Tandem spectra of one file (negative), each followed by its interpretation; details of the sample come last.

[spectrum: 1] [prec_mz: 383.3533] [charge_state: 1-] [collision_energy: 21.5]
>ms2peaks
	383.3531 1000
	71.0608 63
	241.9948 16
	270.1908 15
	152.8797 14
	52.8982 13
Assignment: Tentative composition C24H47O3-. This ion alone may not settle the call. Eluted at 710 s.

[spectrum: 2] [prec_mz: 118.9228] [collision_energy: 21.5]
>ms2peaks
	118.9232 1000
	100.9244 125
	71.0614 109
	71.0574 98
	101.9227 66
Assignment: Likely inorganic or metal-containing ion. This scan alone may not settle the call. The spectrum may be mixed. Eluted at 710 s.

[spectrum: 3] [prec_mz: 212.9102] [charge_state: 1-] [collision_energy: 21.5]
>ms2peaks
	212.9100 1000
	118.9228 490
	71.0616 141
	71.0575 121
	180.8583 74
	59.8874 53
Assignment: Likely inorganic or metal-containing ion. This scan alone may not settle the call. Eluted at 711 s.

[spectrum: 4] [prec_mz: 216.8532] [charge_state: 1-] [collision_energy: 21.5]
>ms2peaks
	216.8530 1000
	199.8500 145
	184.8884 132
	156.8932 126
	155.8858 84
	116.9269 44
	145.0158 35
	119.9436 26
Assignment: Likely inorganic or metal-containing ion. Eluted at 712 s.

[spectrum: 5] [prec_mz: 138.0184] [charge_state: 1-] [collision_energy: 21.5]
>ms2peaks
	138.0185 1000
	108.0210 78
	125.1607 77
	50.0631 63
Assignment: Likely inorganic or metal-containing ion. This scan alone may not settle the call. Eluted at 712 s.

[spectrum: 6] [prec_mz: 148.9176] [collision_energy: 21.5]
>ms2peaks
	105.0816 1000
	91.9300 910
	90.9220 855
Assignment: Likely inorganic or metal-containing ion. This scan alone may not settle the call. Eluted at 712 s.

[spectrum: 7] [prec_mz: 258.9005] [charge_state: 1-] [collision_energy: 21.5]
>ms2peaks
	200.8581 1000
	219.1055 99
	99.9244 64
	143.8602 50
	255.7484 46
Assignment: Likely inorganic or metal-containing ion. Eluted at 713 s.

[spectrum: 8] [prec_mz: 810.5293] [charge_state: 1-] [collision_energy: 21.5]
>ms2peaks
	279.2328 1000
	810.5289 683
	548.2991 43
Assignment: Probably PS 38:4, C44H78NO10P, as [M-H]-. Eluted at 716 s.
Annotated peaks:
- 810.5289 = precursor
- 548.2991 = C26H47NO9P-
- 279.2328 = C18H31O2-

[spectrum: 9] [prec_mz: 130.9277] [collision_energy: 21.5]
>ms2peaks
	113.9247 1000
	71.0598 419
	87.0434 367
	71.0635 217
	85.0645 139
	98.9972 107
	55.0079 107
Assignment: Likely inorganic or metal-containing ion. The spectrum may be mixed. Eluted at 718 s.

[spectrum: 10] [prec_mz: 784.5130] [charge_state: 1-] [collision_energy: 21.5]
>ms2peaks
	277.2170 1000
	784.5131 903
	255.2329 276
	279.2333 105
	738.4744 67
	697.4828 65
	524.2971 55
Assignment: Tentative composition C42H75NO10P-. Class: Glycerophospholipids. Eluted at 720 s.
Annotated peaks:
- 784.5131 = precursor
- 279.2333 = C18H31O2-
- 277.2170 = C18H29O2-
- 255.2329 = C16H31O2-

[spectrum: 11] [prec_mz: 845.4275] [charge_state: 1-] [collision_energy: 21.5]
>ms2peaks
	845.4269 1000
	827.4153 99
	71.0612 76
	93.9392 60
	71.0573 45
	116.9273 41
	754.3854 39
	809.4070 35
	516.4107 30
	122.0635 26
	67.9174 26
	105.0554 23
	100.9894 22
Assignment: Mass differences fit H2O to 827.4153, 2 H2O to 809.4070. Formula: undetermined. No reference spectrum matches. Eluted at 720 s.

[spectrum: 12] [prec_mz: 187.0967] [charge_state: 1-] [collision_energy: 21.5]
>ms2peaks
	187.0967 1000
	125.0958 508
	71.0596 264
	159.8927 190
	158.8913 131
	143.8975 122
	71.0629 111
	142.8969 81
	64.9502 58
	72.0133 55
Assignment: Likely inorganic or metal-containing ion. This scan alone may not settle the call. Eluted at 721 s.

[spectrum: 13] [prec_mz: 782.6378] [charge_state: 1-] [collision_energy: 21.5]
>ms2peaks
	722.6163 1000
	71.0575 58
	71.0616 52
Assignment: Mass differences fit C2H4O2 to 722.6163. Formula: undetermined. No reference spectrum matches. Eluted at 722 s.

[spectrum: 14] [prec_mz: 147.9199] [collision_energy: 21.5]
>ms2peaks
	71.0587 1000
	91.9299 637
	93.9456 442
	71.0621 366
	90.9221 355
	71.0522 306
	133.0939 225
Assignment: Likely inorganic or metal-containing ion. Eluted at 722 s.

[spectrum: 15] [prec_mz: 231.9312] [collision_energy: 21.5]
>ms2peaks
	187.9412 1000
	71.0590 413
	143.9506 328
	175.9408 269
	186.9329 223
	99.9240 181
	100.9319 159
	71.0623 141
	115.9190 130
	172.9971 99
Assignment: Likely inorganic or metal-containing ion. Eluted at 725 s.

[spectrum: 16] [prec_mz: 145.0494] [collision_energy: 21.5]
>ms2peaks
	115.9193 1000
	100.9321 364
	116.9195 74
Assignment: Likely inorganic or metal-containing ion. The spectrum may be mixed. Eluted at 726 s.

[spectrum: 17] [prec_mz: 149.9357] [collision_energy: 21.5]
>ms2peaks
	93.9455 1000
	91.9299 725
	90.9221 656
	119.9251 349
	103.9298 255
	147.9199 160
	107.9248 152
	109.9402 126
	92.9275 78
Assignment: Likely inorganic or metal-containing ion. Eluted at 726 s.

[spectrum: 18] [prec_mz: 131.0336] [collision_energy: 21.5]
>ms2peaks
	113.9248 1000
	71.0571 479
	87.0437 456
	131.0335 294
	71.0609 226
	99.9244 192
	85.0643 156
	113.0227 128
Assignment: Mass differences fit CO2 to 87.0437. Formula: undetermined. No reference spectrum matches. The spectrum may be mixed. Eluted at 727 s.

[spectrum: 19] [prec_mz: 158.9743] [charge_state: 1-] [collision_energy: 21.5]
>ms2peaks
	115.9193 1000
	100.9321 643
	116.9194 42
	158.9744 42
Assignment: Likely inorganic or metal-containing ion. Eluted at 727 s.

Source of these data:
Sample origin: Solanum lycopersicum
Mass spectrometer: Thermo Q Exactive Plus Orbitrap
Sample metadata: method: C30 reversed phase, negative mode; treatment: control (no waterlogging); material: roots; extract: isopropanol/chloroform/methanol lipid extraction; strain: Moneymaker; chromatography: Reversed phase; Thermo Accucore C30 (150 x 2.1mm,2.6um)
Dataset: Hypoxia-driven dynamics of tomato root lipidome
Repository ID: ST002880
